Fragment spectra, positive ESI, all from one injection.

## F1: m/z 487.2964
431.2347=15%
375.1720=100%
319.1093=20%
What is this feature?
Tentatively CC(C)(C)c1cc2c(c(C(C)(C)C)c1)OP(=O)(O)Oc1c(cc(C(C)(C)C)cc1C(C)(C)C)C2 (C29H43O4P, [M+H]+). Class: Organic phosphoric acids and derivatives. Confidence 0.54. It comes off at 5.7 min.
Candidates for C29H43O4P [M+H]+, with the chance of each: CC(C)(C)c1cc2c(c(C(C)(C)C)c1)OP(=O)(O)Oc1c(cc(C(C)(C)C)cc1C(C)(C)C)C2, p=0.54; CC(C)(C)c1ccc2c(C(C)(C)C)c1Cc1c(C(C)(C)C)ccc(c1C(C)(C)C)OP(=O)(O)O2, p=0.04; COP1(=O)Oc2c(cc(C(C)(C)C)cc2C(C)(C)C)-c2cc(C(C)(C)C)cc(C(C)(C)C)c2O1, p=0.04; CC(C)(C)c1cc2c(c(C(C)(C)C)c1)Cc1c(cc(C(C)(C)C)cc1C(C)(C)C)OP(=O)(O)O2, p=0.04; something else, p=0.34
Fragment ions: 431.2347 C25H36O4P+ loss of C4H8; 375.1720 C21H28O4P+ loss of C8H16; 319.1093 C17H20O4P+ loss of C12H24

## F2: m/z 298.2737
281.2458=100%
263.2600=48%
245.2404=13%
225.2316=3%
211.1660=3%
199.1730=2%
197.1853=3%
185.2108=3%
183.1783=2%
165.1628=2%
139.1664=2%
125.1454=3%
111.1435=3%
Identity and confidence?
Best ion formula, uncertain: C18H36NO2+. It comes off at 6.6 min.

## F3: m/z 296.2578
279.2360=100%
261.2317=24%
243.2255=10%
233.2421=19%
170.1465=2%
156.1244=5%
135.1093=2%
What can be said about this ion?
The ion is C18H34NO2+. This scan alone may not settle the call. Some main peaks are unassigned, so the spectrum may be mixed. It comes off at 6.2 min.

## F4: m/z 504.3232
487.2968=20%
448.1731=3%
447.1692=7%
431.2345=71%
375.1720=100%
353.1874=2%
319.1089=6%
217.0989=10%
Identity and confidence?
Best ion formula, uncertain: C29H47NO4P+. Confidence 0.59. It comes off at 5.3 min.
Candidates for C29H43O4P [M+NH4]+, with the chance of each: CC(C)(C)c1cc2c(c(C(C)(C)C)c1)OP(=O)(O)Oc1c(cc(C(C)(C)C)cc1C(C)(C)C)C2, p=0.47; something else, p=0.53
Fragment ions: 487.2968 C29H44O4P+ loss of NH3; 431.2345 C25H36O4P+ loss of C4H11N; 375.1720 C21H28O4P+ loss of C8H19N; 319.1089 C17H20O4P+ loss of C12H27N; 217.0989 C10H18O3P+

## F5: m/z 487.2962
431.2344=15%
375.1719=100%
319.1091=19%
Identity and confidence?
Tentatively CC(C)(C)c1cc2c(c(C(C)(C)C)c1)OP(=O)(O)Oc1c(cc(C(C)(C)C)cc1C(C)(C)C)C2 (C29H43O4P, [M+H]+). Class: Organic phosphoric acids and derivatives. Confidence 0.54. It comes off at 6.0 min.
Candidates for C29H43O4P [M+H]+, with the chance of each: CC(C)(C)c1cc2c(c(C(C)(C)C)c1)OP(=O)(O)Oc1c(cc(C(C)(C)C)cc1C(C)(C)C)C2, p=0.54; CC(C)(C)c1ccc2c(C(C)(C)C)c1Cc1c(C(C)(C)C)ccc(c1C(C)(C)C)OP(=O)(O)O2, p=0.04; COP1(=O)Oc2c(cc(C(C)(C)C)cc2C(C)(C)C)-c2cc(C(C)(C)C)cc(C(C)(C)C)c2O1, p=0.04; CC(C)(C)c1cc2c(c(C(C)(C)C)c1)Cc1c(cc(C(C)(C)C)cc1C(C)(C)C)OP(=O)(O)O2, p=0.04; something else, p=0.34
Fragment ions: 431.2344 C25H36O4P+ loss of C4H8; 375.1719 C21H28O4P+ loss of C8H16; 319.1091 C17H20O4P+ loss of C12H24

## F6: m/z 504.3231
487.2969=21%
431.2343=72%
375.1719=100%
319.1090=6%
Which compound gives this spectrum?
Best ion formula, uncertain: C29H47NO4P+. Confidence 0.59. It comes off at 5.7 min.
Candidates for C29H43O4P [M+NH4]+, with the chance of each: CC(C)(C)c1cc2c(c(C(C)(C)C)c1)OP(=O)(O)Oc1c(cc(C(C)(C)C)cc1C(C)(C)C)C2, p=0.47; something else, p=0.53
Fragment ions: 487.2969 C29H44O4P+ loss of NH3; 431.2343 C25H36O4P+ loss of C4H11N; 375.1719 C21H28O4P+ loss of C8H19N; 319.1090 C17H20O4P+ loss of C12H27N

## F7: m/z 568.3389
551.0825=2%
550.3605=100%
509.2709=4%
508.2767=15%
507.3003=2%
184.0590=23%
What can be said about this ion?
The ion is C30H51NO7P+. This scan alone may not settle the call. Some main peaks are unassigned, so the spectrum may be mixed. It comes off at 6.4 min.

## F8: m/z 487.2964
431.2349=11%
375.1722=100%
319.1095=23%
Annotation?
Tentatively CC(C)(C)c1cc2c(c(C(C)(C)C)c1)OP(=O)(O)Oc1c(cc(C(C)(C)C)cc1C(C)(C)C)C2 (C29H43O4P, [M+H]+). Class: Organic phosphoric acids and derivatives. Confidence 0.54. It comes off at 5.4 min.
Candidates for C29H43O4P [M+H]+, with the chance of each: CC(C)(C)c1cc2c(c(C(C)(C)C)c1)OP(=O)(O)Oc1c(cc(C(C)(C)C)cc1C(C)(C)C)C2, p=0.54; CC(C)(C)c1ccc2c(C(C)(C)C)c1Cc1c(C(C)(C)C)ccc(c1C(C)(C)C)OP(=O)(O)O2, p=0.04; COP1(=O)Oc2c(cc(C(C)(C)C)cc2C(C)(C)C)-c2cc(C(C)(C)C)cc(C(C)(C)C)c2O1, p=0.04; CC(C)(C)c1cc2c(c(C(C)(C)C)c1)Cc1c(cc(C(C)(C)C)cc1C(C)(C)C)OP(=O)(O)O2, p=0.04; something else, p=0.34
Fragment ions: 431.2349 C25H36O4P+ loss of C4H8; 375.1722 C21H28O4P+ loss of C8H16; 319.1095 C17H20O4P+ loss of C12H24

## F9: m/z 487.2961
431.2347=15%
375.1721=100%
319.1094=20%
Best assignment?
Tentatively CC(C)(C)c1cc2c(c(C(C)(C)C)c1)OP(=O)(O)Oc1c(cc(C(C)(C)C)cc1C(C)(C)C)C2 (C29H43O4P, [M+H]+). Class: Organic phosphoric acids and derivatives. Confidence 0.54. It comes off at 5.9 min.
Candidates for C29H43O4P [M+H]+, with the chance of each: CC(C)(C)c1cc2c(c(C(C)(C)C)c1)OP(=O)(O)Oc1c(cc(C(C)(C)C)cc1C(C)(C)C)C2, p=0.54; CC(C)(C)c1ccc2c(C(C)(C)C)c1Cc1c(C(C)(C)C)ccc(c1C(C)(C)C)OP(=O)(O)O2, p=0.04; COP1(=O)Oc2c(cc(C(C)(C)C)cc2C(C)(C)C)-c2cc(C(C)(C)C)cc(C(C)(C)C)c2O1, p=0.04; CC(C)(C)c1cc2c(c(C(C)(C)C)c1)Cc1c(cc(C(C)(C)C)cc1C(C)(C)C)OP(=O)(O)O2, p=0.04; something else, p=0.34
Fragment ions: 431.2347 C25H36O4P+ loss of C4H8; 375.1721 C21H28O4P+ loss of C8H16; 319.1094 C17H20O4P+ loss of C12H24

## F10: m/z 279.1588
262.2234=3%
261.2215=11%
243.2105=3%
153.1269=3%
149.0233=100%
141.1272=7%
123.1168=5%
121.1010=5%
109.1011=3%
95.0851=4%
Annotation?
Likely formula C16H22O4 ([M+H]+, ion C16H23O4+). Class: Benzene and substituted derivatives. Confidence 0.95. It comes off at 5.9 min.
Candidates for C16H22O4 [M+H]+, with the chance of each: Dibutyl phthalate, CCCCOC(=O)c1ccccc1C(=O)OCCCC, p=0.30; Diisobutyl phthalate, CC(C)COC(=O)c1ccccc1C(=O)OCC(C)C, p=0.07; MEHP, CCCCC(CC)COC(=O)c1ccccc1C(=O)O, p=0.05; something else, p=0.58
Fragment ions: 149.0233 C8H5O3+ loss of C8H18O; 141.1272 C9H17O+ loss of C7H6O3; 123.1168 C9H15+ loss of C7H8O4; 121.1010 C9H13+ loss of C7H10O4

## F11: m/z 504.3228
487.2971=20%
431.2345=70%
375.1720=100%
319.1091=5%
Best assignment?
Best ion formula, uncertain: C29H47NO4P+. Confidence 0.59. It comes off at 6.0 min.
Candidates for C29H43O4P [M+NH4]+, with the chance of each: CC(C)(C)c1cc2c(c(C(C)(C)C)c1)OP(=O)(O)Oc1c(cc(C(C)(C)C)cc1C(C)(C)C)C2, p=0.47; something else, p=0.53
Fragment ions: 487.2971 C29H44O4P+ loss of NH3; 431.2345 C25H36O4P+ loss of C4H11N; 375.1720 C21H28O4P+ loss of C8H19N; 319.1091 C17H20O4P+ loss of C12H27N

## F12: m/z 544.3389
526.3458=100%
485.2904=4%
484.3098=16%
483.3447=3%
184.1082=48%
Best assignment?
The ion is C28H51NO7P+. This scan alone may not settle the call. Some main peaks are unassigned, so the spectrum may be mixed. It comes off at 6.5 min.

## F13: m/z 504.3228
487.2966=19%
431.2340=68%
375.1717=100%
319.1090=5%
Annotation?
Best ion formula, uncertain: C29H47NO4P+. Confidence 0.59. It comes off at 5.9 min.
Candidates for C29H43O4P [M+NH4]+, with the chance of each: CC(C)(C)c1cc2c(c(C(C)(C)C)c1)OP(=O)(O)Oc1c(cc(C(C)(C)C)cc1C(C)(C)C)C2, p=0.47; something else, p=0.53
Fragment ions: 487.2966 C29H44O4P+ loss of NH3; 431.2340 C25H36O4P+ loss of C4H11N; 375.1717 C21H28O4P+ loss of C8H19N; 319.1090 C17H20O4P+ loss of C12H27N

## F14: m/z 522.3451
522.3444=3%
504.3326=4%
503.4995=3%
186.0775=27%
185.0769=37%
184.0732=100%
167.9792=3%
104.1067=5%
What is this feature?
Probably LPC 18:2, C26H50NO7P, as [M+H]+. What was isolated is the M+2 isotope of that ion. Confidence 0.70. It comes off at 6.6 min.

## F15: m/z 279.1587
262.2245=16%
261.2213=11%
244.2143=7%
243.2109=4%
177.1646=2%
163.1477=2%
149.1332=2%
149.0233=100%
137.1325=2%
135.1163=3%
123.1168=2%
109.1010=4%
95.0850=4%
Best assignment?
Likely formula C16H22O4 ([M+H]+, ion C16H23O4+). Class: Benzene and substituted derivatives. Confidence 0.94. It comes off at 5.5 min.
Candidates for C16H22O4 [M+H]+, with the chance of each: Dibutyl phthalate, CCCCOC(=O)c1ccccc1C(=O)OCCCC, p=0.30; Diisobutyl phthalate, CC(C)COC(=O)c1ccccc1C(=O)OCC(C)C, p=0.07; MEHP, CCCCC(CC)COC(=O)c1ccccc1C(=O)O, p=0.05; something else, p=0.58
Fragment ions: 149.0233 C8H5O3+ loss of C8H18O; 95.0850 C7H11+ loss of C9H12O4

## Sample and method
Source: Homo sapiens
Study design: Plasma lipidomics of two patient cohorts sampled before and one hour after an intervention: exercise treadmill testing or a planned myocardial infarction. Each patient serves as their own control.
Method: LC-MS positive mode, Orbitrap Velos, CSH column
Material: plasma
Extract: modified Folch chloroform/methanol
Dataset: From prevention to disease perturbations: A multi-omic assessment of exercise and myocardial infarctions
